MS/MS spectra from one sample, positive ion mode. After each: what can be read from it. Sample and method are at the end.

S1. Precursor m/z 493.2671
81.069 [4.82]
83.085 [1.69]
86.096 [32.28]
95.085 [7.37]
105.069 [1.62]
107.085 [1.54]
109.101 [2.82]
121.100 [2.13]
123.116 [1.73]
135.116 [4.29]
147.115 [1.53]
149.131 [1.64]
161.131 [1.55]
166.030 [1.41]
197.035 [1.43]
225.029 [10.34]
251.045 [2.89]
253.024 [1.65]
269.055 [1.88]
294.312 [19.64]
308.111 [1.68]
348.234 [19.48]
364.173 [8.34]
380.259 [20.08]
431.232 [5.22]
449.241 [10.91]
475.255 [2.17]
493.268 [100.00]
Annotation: By mass alone: 149.131 C11H17+, 135.116 C10H15+, 123.116 C9H15+, 121.100 C9H13+, 109.101 C8H13+, 105.069 C8H9+, 95.085 C7H11+, 86.096 C5H12N+, 83.085 C6H11+, 81.069 C6H9+. Retention time: 385 s.

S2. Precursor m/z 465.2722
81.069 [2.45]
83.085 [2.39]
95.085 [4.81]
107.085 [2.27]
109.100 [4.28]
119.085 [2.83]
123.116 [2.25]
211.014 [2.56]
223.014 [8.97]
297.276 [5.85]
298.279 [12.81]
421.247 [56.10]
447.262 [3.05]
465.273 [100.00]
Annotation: Ranked ion formulas (unconfirmed): C26H42O5P+ (score 0.46, explains 91%). By mass alone: 119.085 C9H11+, 109.100 C8H13+, 95.085 C7H11+. Retention time: 412 s.

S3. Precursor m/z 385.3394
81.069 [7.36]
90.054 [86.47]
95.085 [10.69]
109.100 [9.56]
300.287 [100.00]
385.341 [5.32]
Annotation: Ranked ion formulas (unconfirmed): C22H45N2O3+ (score 0.61, explains 78%). Top candidate: [M+H]+ of C22H44N2O3. Assuming C22H45N2O3+: main product ions: 300.287 C18H38NO2+, 109.100 C8H13+, 95.085 C7H11+, 90.054 C3H8NO2+, 81.069 C6H9+. Retention time: 413 s.

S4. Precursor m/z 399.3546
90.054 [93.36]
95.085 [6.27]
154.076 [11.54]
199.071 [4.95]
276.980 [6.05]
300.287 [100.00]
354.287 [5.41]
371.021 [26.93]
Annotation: Best ion formula, uncertain: C23H47N2O3+. Retention time: 422 s.
Annotated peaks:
300.287 C18H38NO2+ (C5H9NO lost)
95.085 C7H11+
90.054 C3H8NO2+

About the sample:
Species: Homo sapiens
Acquired on: Q Exactive
Sample: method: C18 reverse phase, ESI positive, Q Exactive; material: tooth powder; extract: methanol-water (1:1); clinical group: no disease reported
Study: phase2 1000 teeth
